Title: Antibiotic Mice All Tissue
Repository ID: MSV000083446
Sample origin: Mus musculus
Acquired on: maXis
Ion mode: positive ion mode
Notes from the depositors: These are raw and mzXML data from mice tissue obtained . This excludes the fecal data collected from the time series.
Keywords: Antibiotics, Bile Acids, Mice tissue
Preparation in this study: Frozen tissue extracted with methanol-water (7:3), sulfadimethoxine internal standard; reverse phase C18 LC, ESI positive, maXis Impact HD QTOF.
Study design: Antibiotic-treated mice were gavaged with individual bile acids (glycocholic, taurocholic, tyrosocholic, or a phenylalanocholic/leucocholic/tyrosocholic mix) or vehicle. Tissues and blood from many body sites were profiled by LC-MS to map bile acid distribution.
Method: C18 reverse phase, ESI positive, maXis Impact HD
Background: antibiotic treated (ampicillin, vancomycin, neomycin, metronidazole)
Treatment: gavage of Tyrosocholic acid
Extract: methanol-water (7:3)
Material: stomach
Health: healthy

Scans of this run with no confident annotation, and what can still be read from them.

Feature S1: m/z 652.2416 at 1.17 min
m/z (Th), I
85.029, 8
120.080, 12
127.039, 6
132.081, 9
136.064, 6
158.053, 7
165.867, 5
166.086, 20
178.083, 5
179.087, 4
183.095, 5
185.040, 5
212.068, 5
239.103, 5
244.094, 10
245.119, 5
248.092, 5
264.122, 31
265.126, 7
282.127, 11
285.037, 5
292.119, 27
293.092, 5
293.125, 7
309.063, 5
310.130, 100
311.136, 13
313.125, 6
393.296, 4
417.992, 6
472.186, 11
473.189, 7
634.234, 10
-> C27H42NO17+; most likely C27H41NO17 as [M+H]+. No structure assigned.

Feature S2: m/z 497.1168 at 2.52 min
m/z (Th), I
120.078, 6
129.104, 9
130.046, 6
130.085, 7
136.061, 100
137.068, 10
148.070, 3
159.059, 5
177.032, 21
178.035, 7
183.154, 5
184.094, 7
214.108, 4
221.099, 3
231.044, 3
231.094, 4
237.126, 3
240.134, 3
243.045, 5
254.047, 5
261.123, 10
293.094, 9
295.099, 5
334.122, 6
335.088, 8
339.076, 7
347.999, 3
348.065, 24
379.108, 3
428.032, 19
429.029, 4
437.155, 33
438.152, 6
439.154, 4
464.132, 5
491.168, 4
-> C18H22N6O9P+; most likely C18H21N6O9P as [M+H]+. No structure assigned. A better scan would help confirm this. (p = 0.71).
Peak assignments: 130.085: C6H12NO2+
Ranked candidates for C18H21N6O9P [M+H]+: 2-Amino-3-hydroxy-4-methylbenzoyl-AMP, Cc1ccc(C(=O)OP(=O)(O)OCC2OC(n3cnc4c(N)ncnc43)C(O)C2O)c(N)c1O 0.28 | Cc1ncc(COP(=O)(O)OC2C(CO)OC(n3cnc4c(N)ncnc43)C2O)c(C=O)c1O 0.04 | not listed 0.68

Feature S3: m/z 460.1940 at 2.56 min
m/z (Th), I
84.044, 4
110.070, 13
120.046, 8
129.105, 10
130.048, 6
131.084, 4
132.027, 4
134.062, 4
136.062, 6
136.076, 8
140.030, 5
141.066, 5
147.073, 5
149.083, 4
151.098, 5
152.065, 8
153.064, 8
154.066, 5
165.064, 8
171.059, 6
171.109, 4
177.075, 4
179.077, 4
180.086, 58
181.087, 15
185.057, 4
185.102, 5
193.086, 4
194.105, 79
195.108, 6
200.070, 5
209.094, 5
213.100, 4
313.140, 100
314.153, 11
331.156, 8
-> Likely 5-methyltetrahydrofolic acid, CN1c2c(nc(N)[nH]c2=O)NCC1CNc1ccc(C(=O)NC(CCC(=O)O)C(=O)O)cc1 (C20H25N7O6, [M+H]+). (p = 0.79).
Peak assignments: 84.044: C4H6NO+ | 136.062: C5H6N5+ | 136.076: C8H10NO+ | 141.066: C6H9N2O2+ | 151.098: C7H11N4+ | 165.064: C8H9N2O2+ | 177.075: C7H13O5+ | 179.077: C4H11N4O4+ | 185.057: C8H5N6+ | 185.102: C7H13N4O2+ | 193.086: C11H13O3+ | 194.105: C10H14N2O2+• | 200.070: C12H10NO2+
Ranked candidates for C20H25N7O6 [M+H]+: 5-methyltetrahydrofolic acid, CN1c2c(nc(N)[nH]c2=O)NCC1CNc1ccc(C(=O)NC(CCC(=O)O)C(=O)O)cc1 0.79 | Nc1nc2c(c(=O)[nH]1)NC(CCNc1ccc(C(=O)NC(CCC(=O)O)C(=O)O)cc1)CN2 0.09 | NC1NC(=O)C2=C(NCC3CN(c4ccc(C(=O)NC(CCC(=O)O)C(=O)O)cc4)CN23)N1 0.05 | not listed 0.07

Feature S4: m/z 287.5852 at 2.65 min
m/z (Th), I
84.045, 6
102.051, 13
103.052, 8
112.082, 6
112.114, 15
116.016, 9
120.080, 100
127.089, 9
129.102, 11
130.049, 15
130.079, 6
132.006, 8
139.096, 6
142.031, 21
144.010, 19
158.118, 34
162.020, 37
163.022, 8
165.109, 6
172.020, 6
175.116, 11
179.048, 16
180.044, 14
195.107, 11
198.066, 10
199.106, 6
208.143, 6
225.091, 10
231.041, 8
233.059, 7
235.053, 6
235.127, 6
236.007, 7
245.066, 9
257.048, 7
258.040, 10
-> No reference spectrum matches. No formula scored well. By mass alone: 84.045 C4H6NO+.

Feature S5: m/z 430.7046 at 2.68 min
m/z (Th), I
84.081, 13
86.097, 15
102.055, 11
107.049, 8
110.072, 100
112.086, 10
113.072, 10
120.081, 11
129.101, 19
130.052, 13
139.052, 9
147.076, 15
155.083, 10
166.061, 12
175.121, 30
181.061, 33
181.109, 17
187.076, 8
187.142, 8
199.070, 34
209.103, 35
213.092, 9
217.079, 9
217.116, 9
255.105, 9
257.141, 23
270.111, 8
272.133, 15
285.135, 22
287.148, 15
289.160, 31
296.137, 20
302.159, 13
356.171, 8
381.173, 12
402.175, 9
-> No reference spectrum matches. No formula scored well. By mass alone: 147.076 C5H11N2O3+, 120.081 C8H10N+, 112.086 C5H10N3+, 107.049 C7H7O+, 102.055 C4H8NO2+, 86.097 C5H12N+, 84.081 C5H10N+.

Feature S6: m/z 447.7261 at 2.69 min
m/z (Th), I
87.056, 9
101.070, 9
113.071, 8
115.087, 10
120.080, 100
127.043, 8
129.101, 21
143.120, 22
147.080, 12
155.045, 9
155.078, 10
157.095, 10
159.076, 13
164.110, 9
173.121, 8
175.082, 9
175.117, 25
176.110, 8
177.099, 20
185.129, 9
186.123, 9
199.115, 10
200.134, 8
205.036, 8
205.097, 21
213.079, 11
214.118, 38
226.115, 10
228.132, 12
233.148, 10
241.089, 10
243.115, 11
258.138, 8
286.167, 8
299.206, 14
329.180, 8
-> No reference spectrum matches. No formula scored well. By mass alone: 120.080 C8H10N+, 113.071 C5H9N2O+, 101.070 C4H9N2O+. Commonly read as 120.080 (phenylalanine immonium), though other structures fit.

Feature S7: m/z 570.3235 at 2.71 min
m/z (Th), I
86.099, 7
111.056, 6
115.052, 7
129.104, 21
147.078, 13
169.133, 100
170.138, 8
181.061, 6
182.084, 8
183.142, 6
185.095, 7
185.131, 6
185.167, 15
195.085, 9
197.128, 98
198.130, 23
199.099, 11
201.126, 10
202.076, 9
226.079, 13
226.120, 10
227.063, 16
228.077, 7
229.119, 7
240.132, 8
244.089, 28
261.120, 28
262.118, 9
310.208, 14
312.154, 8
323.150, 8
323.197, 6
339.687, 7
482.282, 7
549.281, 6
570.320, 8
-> Best ion formula, uncertain: C25H44N7O8+. A better scan would help confirm this. (p = 0.68).
Peak assignments: 147.078: C8H9N3+• | 169.133: C9H17N2O+ | 181.061: C8H9N2O3+ | 185.095: C13H13O+ | 185.131: C14H17+ | 195.085: C7H15O6+ | 197.128: C10H17N2O2+ | 199.099: C13H13NO+• | 201.126: C14H17O+ | 228.077: C12H10N3O2+ | 262.118: C13H16N3O3+ | 310.208: C11H28N5O5+ | 312.154: C14H22N3O5+ | 570.320: C25H44N7O8+ (precursor)

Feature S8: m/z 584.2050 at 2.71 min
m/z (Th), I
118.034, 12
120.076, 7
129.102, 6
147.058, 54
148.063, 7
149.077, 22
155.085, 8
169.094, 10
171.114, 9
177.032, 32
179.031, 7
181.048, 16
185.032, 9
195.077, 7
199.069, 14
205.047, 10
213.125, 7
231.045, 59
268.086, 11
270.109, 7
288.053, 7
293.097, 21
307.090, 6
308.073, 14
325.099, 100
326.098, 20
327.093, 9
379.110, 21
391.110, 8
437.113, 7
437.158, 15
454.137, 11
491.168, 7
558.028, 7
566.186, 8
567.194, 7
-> Best ion formula, uncertain: C21H38N5O10S2+. (p = 0.52).
Peak assignments: 120.076: C3H10N3O2+ | 129.102: C6H13N2O+ | 147.058: C5H11N2OS+ | 155.085: C12H11+ | 177.032: C5H9N2O3S+ | 179.031: C5H11N2OS2+ | 199.069: C6H9N5O3+• | 437.158: C17H29N2O9S+ | 454.137: C18H24N5O7S+ | 491.168: C20H31N2O10S+ (loss of CH7N3S)

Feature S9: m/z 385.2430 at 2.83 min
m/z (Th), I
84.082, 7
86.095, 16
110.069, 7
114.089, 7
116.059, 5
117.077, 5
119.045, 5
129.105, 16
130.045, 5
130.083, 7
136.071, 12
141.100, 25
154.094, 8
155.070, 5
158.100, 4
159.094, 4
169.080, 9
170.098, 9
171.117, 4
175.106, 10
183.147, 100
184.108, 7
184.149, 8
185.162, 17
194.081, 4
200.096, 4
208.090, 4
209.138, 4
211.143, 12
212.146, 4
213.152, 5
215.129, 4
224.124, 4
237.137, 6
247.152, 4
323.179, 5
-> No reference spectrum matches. No formula scored well. By mass alone: 155.070 C8H11O3+, 86.095 C5H12N+. Commonly read as 86.095 (leucine or isoleucine immonium), though other structures fit.

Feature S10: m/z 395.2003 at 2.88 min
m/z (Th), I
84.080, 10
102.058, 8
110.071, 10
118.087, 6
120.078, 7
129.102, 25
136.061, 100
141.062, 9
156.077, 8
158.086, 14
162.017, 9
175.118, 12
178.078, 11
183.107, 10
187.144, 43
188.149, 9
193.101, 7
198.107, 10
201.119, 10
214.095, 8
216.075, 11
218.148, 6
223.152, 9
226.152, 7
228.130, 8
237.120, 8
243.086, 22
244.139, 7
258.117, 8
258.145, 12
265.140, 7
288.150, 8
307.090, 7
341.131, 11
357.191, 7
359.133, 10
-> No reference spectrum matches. No formula scored well. By mass alone: 129.102 C6H13N2O+, 110.071 C5H8N3+, 84.080 C5H10N+.

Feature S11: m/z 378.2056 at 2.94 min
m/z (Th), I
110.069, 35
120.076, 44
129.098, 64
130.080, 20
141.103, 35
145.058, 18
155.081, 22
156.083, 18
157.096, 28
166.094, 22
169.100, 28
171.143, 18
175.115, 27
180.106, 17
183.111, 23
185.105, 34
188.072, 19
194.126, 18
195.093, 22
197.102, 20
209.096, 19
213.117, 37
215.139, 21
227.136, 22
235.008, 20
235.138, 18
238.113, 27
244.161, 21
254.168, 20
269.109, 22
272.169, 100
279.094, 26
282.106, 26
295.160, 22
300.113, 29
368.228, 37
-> Best ion formula, uncertain: C24H28NO3+. Much of the strong signal is not assigned to this ion.

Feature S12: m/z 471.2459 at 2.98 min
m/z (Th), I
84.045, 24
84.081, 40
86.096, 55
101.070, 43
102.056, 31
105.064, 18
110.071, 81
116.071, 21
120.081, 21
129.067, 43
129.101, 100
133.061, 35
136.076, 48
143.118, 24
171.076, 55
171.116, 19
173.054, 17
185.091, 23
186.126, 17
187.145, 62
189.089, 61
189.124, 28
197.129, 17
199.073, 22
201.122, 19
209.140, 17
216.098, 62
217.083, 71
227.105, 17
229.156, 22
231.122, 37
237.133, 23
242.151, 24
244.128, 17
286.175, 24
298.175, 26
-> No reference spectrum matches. No formula scored well. By mass alone: 173.054 C6H9N2O4+, 171.116 C13H15+, 171.076 C7H11N2O3+, 143.118 C7H15N2O+, 136.076 C8H10NO+, 116.071 C5H10NO2+, 110.071 C5H8N3+, 101.070 C4H9N2O+, 86.096 C5H12N+, 84.081 C5H10N+, 84.045 C4H6NO+. Commonly read as 136.076 (tyrosine immonium), 110.071 (histidine immonium), 86.096 (leucine or isoleucine immonium), though other structures fit.

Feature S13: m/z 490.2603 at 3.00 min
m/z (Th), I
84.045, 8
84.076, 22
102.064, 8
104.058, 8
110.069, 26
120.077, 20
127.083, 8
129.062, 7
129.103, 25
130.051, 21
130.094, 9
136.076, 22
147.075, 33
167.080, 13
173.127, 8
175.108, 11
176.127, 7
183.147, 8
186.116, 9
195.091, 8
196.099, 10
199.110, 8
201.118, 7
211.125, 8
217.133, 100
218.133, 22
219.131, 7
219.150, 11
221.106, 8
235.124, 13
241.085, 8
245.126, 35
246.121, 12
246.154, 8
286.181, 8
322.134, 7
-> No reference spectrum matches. No formula scored well. By mass alone: 136.076 C8H10NO+, 129.103 C6H13N2O+, 84.045 C4H6NO+. Commonly read as 136.076 (tyrosine immonium), though other structures fit.

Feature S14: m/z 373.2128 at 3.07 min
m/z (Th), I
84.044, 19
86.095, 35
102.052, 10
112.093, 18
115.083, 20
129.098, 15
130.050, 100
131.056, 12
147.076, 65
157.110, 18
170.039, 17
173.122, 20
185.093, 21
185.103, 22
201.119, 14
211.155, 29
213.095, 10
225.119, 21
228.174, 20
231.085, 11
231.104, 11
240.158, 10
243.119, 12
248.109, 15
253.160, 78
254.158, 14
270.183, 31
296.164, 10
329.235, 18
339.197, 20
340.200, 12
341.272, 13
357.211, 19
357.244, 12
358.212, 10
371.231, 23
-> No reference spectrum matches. No formula scored well. By mass alone: 147.076 C5H11N2O3+, 130.050 C5H8NO3+, 86.095 C5H12N+, 84.044 C4H6NO+. Commonly read as 86.095 (leucine or isoleucine immonium), 84.044 (glutamate or glutamine fragment), though other structures fit.

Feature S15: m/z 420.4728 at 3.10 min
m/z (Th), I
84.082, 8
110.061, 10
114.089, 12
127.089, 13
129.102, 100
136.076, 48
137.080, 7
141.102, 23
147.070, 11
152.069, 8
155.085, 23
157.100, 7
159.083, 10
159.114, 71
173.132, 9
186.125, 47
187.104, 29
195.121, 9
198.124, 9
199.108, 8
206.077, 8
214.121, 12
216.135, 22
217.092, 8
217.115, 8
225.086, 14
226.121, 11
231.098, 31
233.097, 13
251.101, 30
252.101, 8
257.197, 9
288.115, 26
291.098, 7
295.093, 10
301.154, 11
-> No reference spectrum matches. No formula scored well. By mass alone: 173.132 C13H17+, 157.100 C12H13+, 155.085 C12H11+, 141.102 C7H13N2O+, 136.076 C8H10NO+, 129.102 C6H13N2O+. Commonly read as 136.076 (tyrosine immonium), though other structures fit.

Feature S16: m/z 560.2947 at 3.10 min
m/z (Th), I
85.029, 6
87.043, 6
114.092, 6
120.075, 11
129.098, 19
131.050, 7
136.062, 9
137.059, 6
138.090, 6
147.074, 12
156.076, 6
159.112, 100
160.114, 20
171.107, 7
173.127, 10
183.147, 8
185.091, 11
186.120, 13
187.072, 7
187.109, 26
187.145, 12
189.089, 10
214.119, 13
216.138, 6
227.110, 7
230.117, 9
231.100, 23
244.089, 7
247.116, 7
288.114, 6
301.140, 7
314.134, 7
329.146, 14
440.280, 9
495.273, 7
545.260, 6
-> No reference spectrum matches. No formula scored well. By mass alone: 156.076 C6H10N3O2+, 87.043 C4H7O2+, 85.029 C4H5O2+.
